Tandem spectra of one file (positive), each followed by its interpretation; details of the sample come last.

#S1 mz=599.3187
339.2889, Intensität 100 C21H39O3+ | 340.2936, Intensität 19 | 581.3054, Intensität 14 C27H50O11P+ | 155.0082, Intensität 11 | 563.2970, Intensität 10 C27H48O10P+ | 564.3004, Intensität 9 | 98.9829, Intensität 7 | 419.2480, Intensität 7 | 261.0398, Intensität 6 C13H9O6+ | 317.0647, Intensität 6 | 109.0257, Intensität 5 | 427.3095, Intensität 5 | 265.2496, Intensität 5 | 135.1136, Intensität 5 | 516.3024, Intensität 5 | 149.1296, Intensität 4 | 341.3027, Intensität 4 | 582.3106, Intensität 4
C27H52O12P+; most likely C27H51O12P as [M+H]+. No structure assigned. A better scan would help confirm this. Estimated probability 0.82. Eluted at 6.8 min.

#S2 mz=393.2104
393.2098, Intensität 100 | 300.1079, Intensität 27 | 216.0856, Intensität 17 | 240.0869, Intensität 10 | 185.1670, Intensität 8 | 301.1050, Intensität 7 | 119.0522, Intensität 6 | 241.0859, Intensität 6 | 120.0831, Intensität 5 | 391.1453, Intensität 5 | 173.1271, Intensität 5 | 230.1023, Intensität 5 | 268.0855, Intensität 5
Ion formula probably C16H34NaO9+. This ion alone may not settle the call. Eluted at 3.3 min.

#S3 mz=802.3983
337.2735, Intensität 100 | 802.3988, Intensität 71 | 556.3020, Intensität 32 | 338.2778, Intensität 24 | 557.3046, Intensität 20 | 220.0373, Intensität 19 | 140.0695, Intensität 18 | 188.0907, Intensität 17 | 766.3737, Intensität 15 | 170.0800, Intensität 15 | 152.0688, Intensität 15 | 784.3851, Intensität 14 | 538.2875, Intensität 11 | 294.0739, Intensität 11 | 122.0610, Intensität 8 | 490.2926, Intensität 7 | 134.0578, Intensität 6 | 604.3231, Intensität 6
Mass differences fit H2O to 784.3851, 2 H2O to 766.3737. No confident formula. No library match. Eluted at 5.8 min.

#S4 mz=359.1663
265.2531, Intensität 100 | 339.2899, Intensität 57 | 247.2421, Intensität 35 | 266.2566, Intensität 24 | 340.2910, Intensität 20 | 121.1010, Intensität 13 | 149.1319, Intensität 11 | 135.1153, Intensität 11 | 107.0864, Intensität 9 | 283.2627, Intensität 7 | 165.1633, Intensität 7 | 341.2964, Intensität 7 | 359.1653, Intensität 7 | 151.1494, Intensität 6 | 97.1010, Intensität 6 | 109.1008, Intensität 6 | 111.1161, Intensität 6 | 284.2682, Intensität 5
Fragments with one fitting formula: 165.1633 C12H21+, 149.1319 C11H17+, 121.1010 C9H13+, 111.1161 C8H15+, 109.1008 C8H13+, 107.0864 C8H11+, 97.1010 C7H13+. No confident formula. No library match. Eluted at 9.4 min.

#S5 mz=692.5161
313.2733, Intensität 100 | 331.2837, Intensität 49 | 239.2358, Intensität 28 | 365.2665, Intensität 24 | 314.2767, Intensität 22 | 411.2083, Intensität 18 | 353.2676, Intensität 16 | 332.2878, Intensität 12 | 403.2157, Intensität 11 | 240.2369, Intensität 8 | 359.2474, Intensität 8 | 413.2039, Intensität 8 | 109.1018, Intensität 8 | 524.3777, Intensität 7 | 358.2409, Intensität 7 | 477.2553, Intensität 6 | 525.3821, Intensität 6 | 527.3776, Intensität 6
Fragments with one fitting formula: 109.1018 C8H13+. No confident formula. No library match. Eluted at 9.3 min.

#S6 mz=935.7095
479.3482, Intensität 100 C30H48NaO3+ | 480.3542, Intensität 28 | 481.3506, Intensität 11 | 935.7129, Intensität 7 C60H96NaO6+ precursor | 497.3609, Intensität 4
Ion formula probably C60H96NaO6+. Estimated probability 0.79. Eluted at 9.2 min.

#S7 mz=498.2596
498.2589, Intensität 100 C27H36N3O6+ precursor | 177.0539, Intensität 87 C10H9O3+ | 234.1123, Intensität 41 C13H16NO3+ | 145.0294, Intensität 28 | 178.0584, Intensität 12 | 235.1148, Intensität 10 | 146.0324, Intensität 6 | 149.0573, Intensität 6 | 117.0342, Intensität 5 C8H5O+ | 305.1816, Intensität 4 | 172.1404, Intensität 4 | 322.2089, Intensität 4 | 155.1184, Intensität 3 | 248.1296, Intensität 3 | 323.2189, Intensität 2 | 496.2488, Intensität 2 | 146.1630, Intensität 2 | 233.1327, Intensität 2
Likely Di-feruloyl-spermidine, COc1cc(C=CC(=O)NCCCCNCCCNC(=O)C=Cc2ccc(O)c(OC)c2)ccc1O or a close isomer (C27H35N3O6, [M+H]+). Likely class: Phenols. Estimated probability 0.90. Eluted at 3.8 min.
Chance of each structure for C27H35N3O6 [M+H]+: Di-feruloyl-spermidine, COc1cc(C=CC(=O)NCCCCNCCCNC(=O)C=Cc2ccc(O)c(OC)c2)ccc1O (0.38); COc1cc(C=CC(=O)NCCCN(CCCCN)C(=O)C=Cc2ccc(O)c(OC)c2)ccc1O (0.14); COc1cc(C=CC(=O)NCCCCN(CCCN)C(=O)C=Cc2ccc(O)c(OC)c2)ccc1O (0.10); none of these (0.38)

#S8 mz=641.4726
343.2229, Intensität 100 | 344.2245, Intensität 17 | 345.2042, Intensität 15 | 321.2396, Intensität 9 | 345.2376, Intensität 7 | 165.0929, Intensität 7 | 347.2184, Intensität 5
Tentative formulas, best first: C35H65N2O8+ (score 0.27, explains 91%). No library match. Eluted at 8.4 min.

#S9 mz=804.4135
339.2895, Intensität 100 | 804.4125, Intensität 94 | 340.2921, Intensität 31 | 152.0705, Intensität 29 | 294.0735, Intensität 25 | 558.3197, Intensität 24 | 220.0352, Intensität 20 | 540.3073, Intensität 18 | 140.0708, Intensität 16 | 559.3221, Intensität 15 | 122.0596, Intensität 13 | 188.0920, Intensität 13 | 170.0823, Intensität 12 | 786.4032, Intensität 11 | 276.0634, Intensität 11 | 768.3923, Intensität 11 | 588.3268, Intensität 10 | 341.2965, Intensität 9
Mass differences fit H2O to 786.4032, 2 H2O to 768.3923. Fragments with one fitting formula: 140.0708 C7H10NO2+. No confident formula. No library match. Eluted at 6.4 min.

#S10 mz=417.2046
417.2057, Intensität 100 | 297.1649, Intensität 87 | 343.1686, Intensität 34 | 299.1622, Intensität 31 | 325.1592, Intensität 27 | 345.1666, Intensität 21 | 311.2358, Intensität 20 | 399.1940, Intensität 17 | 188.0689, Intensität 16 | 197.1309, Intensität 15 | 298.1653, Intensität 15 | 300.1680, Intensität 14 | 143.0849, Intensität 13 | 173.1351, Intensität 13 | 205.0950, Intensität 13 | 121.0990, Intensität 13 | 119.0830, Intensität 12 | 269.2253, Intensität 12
Mass differences fit H2O to 399.1940. Fragments with one fitting formula: 143.0849 C11H11+. No confident formula. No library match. Eluted at 8.6 min.

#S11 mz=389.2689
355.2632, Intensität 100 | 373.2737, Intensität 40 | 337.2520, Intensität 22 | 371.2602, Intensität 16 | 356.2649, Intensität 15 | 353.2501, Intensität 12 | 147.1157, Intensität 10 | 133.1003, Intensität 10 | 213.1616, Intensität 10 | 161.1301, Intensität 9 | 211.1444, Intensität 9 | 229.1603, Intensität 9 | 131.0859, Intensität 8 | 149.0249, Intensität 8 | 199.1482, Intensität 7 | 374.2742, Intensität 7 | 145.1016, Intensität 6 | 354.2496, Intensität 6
Composition C24H37O4+; not identified further. Eluted at 4.4 min.

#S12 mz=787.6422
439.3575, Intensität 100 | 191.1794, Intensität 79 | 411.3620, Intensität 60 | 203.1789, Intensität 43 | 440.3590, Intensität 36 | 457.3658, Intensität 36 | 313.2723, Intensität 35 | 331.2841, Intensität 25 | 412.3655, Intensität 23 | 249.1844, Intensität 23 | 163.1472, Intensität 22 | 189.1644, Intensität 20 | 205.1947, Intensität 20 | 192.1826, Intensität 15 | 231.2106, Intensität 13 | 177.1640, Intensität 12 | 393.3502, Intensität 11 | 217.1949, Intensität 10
Fragments with one fitting formula: 163.1472 C12H19+. No confident formula. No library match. Eluted at 9.2 min.

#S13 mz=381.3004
289.2515, Intensität 100 C20H33O+ | 381.2996, Intensität 57 C23H41O4+ precursor | 290.2533, Intensität 25 | 271.2400, Intensität 22 C20H31+ | 191.1783, Intensität 13 C14H23+ | 363.2877, Intensität 12 C23H39O3+ | 189.1662, Intensität 12 | 107.0853, Intensität 11 C8H11+ | 105.0688, Intensität 10 C8H9+ | 121.0997, Intensität 10 | 307.2613, Intensität 10 C20H35O2+ | 201.1631, Intensität 9 C15H21+ | 272.2444, Intensität 8 | 177.1648, Intensität 8 | 109.1003, Intensität 7 C8H13+ | 173.1316, Intensität 7 C13H17+ | 118.0855, Intensität 7 | 135.1176, Intensität 6 C10H15+
C23H41O4+; most likely C23H40O4 as [M+H]+. No structure assigned. Estimated probability 0.92. Eluted at 9.1 min.

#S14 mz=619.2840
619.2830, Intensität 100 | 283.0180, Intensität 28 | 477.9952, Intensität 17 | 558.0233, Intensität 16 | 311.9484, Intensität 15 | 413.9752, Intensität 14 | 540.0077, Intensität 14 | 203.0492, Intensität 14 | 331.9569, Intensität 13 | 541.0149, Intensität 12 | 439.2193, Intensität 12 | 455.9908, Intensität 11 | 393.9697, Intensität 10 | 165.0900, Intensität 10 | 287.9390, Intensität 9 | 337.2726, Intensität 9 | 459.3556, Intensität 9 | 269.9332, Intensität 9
Probably LPI 18:2, C27H49O12P, as [M+Na]+. Eluted at 6.1 min.

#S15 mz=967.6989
495.3439, Intensität 100 | 496.3481, Intensität 39 | 497.3504, Intensität 10 | 493.3259, Intensität 6 C30H46NaO4+ | 513.3558, Intensität 6 | 967.6915, Intensität 6 C60H96NaO8+ precursor | 451.3596, Intensität 3 | 498.3615, Intensität 3 | 455.3544, Intensität 3 | 472.3462, Intensität 2
Composition C60H96NaO8+; not identified further. A better scan would help confirm this. Estimated probability 0.94. Eluted at 7.3 min.

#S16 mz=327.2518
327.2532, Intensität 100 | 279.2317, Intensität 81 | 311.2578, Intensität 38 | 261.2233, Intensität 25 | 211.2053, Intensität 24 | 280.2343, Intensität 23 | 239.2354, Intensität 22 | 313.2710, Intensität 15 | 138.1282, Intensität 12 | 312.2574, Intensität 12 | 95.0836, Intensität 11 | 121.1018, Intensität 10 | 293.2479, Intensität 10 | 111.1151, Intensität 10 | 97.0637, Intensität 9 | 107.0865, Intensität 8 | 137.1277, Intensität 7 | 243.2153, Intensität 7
Ion formula probably C19H35O4+. A better scan would help confirm this. Eluted at 9.2 min.

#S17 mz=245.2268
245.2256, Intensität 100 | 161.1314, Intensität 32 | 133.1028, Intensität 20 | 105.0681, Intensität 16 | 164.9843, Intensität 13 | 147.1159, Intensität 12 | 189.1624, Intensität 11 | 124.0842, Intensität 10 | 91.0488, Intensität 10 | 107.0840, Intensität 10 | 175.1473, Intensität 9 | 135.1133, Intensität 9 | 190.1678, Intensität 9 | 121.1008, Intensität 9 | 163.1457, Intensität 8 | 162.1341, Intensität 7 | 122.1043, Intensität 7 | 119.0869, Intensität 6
Ion formula probably C18H29+. A better scan would help confirm this. Eluted at 8.7 min.

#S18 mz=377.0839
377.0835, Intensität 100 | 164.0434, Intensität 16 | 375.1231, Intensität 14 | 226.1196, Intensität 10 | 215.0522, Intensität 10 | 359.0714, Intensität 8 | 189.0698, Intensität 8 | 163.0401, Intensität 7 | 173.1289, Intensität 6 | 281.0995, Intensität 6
C16H18NaO9+; most likely C16H18O9 as [M+Na]+. No structure assigned. Eluted at 3.1 min.

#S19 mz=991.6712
184.0732, Intensität 100 C5H15NO4P+ | 518.3222, Intensität 41 C26H49NO7P+ | 991.6735, Intensität 17 C48H101N2O14P2+ precursor | 459.2484, Intensität 13 | 496.3380, Intensität 11 C24H51NO7P+ | 519.3238, Intensität 10 | 185.0755, Intensität 6 | 146.9830, Intensität 6 C4H4O4P+ | 515.8115, Intensität 3 | 313.2715, Intensität 3 | 460.2549, Intensität 3 | 518.4041, Intensität 2
Tentatively the lipid LPC 16:0 (C24H50NO7P, [2M+H]+). This ion alone may not settle the call. Estimated probability 0.53. Eluted at 6.7 min.

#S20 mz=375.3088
265.2527, Intensität 100 C18H33O+ | 339.2883, Intensität 87 C21H39O3+ | 247.2410, Intensität 31 C18H31+ | 357.2975, Intensität 29 C21H41O4+ | 266.2564, Intensität 17 | 283.2607, Intensität 16 | 340.2926, Intensität 12 | 121.1012, Intensität 10 C9H13+ | 135.1187, Intensität 9 | 149.1344, Intensität 7 | 150.1370, Intensität 7 | 341.2974, Intensität 7 | 176.0825, Intensität 6 | 111.0786, Intensität 6 | 191.1813, Intensität 5 | 358.3064, Intensität 5 | 163.1481, Intensität 5 C12H19+ | 248.2470, Intensität 5
Probably MG 18:0;O, C21H42O5, as [M+H]+. Estimated probability 0.75. Eluted at 7.4 min.

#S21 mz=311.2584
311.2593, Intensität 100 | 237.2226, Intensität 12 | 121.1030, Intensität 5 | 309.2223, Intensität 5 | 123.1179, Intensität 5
Ion formula probably C19H35O3+. Eluted at 8.3 min.

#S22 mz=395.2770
395.2777, Intensität 100 C21H40NaO5+ precursor | 129.0548, Intensität 18 C6H9O3+ | 375.2733, Intensität 8 | 147.0670, Intensität 7 | 211.2044, Intensität 7 C14H27O+ | 357.2632, Intensität 7 C20H37O5+ | 165.0753, Intensität 6 C6H13O5+ | 166.0785, Intensität 6 | 95.0863, Intensität 5 C7H11+ | 111.0443, Intensität 4 C6H7O2+ | 358.2680, Intensität 4 | 230.2250, Intensität 3
Ion formula probably C21H40NaO5+. This ion alone may not settle the call. Estimated probability 0.64. Eluted at 6.7 min.

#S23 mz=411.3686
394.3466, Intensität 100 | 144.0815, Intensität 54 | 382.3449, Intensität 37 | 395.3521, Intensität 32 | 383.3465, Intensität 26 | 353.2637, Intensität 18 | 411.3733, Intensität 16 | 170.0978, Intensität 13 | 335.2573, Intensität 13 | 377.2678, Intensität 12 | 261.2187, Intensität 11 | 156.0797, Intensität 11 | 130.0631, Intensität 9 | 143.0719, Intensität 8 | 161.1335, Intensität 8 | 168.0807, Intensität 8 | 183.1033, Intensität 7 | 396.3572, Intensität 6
Fragments with one fitting formula: 156.0797 C11H10N+, 144.0815 C10H10N+. No confident formula. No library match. Eluted at 9.1 min.

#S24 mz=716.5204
306.2788, Intensität 100 C20H36NO+ | 307.2833, Intensität 23 | 375.2468, Intensität 19 | 363.2495, Intensität 13 | 308.2921, Intensität 11 | 363.2856, Intensität 9 | 324.2898, Intensität 8 C20H38NO2+ | 415.2199, Intensität 8 | 376.2610, Intensität 8 | 313.2757, Intensität 6 | 377.2538, Intensität 6 | 309.3194, Intensität 6 | 364.2580, Intensität 5
[M+H]+ of C39H74NO8P; a weak lead is LNAPE 16:0/N-18:2, CCCCCC=CCC=CCCCCCCCC(=O)NCCOP(=O)(O)OCC(O)COC(=O)CCCCCCCCCCCCCCC or something close to it. Estimated probability 0.65. Eluted at 8.2 min.
Chance of each structure for C39H74NO8P [M+H]+: LNAPE 16:0/N-18:2, CCCCCC=CCC=CCCCCCCCC(=O)NCCOP(=O)(O)OCC(O)COC(=O)CCCCCCCCCCCCCCC (0.65); CCCCCC=CCC=CCCCCCCCC(=O)NCCOP(=O)(O)OCC(COCCCCCCCCCCCCCC)OC(C)=O (0.08); CCCCCC=CCC=CCCCCCCCC(=O)NCCOP(=O)(O)OCC(COCCCCCCCCCCC(C)C)OC(=O)CC (0.04); none of these (0.23)

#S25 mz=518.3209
184.0734, Intensität 100 C5H15NO4P+ | 104.1068, Intensität 28 C5H14NO+ | 124.9990, Intensität 24 C2H6O4P+ | 258.1083, Intensität 14 C8H21NO6P+ | 504.3445, Intensität 12 | 518.3187, Intensität 11 C26H49NO7P+ precursor | 263.2313, Intensität 8 | 166.0652, Intensität 7 C12H8N+ | 339.2182, Intensität 5
C26H49NO7P+; most likely C26H48NO7P as [M+H]+. No structure assigned. Likely class: Glycerophospholipids. Estimated probability 0.86. Eluted at 7.3 min.

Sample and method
Source: Homo sapiens
Mass spectrometer: maXis
Study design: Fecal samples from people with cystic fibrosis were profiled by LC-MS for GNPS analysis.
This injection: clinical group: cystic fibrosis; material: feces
Data set: CF Fecal study
Accession: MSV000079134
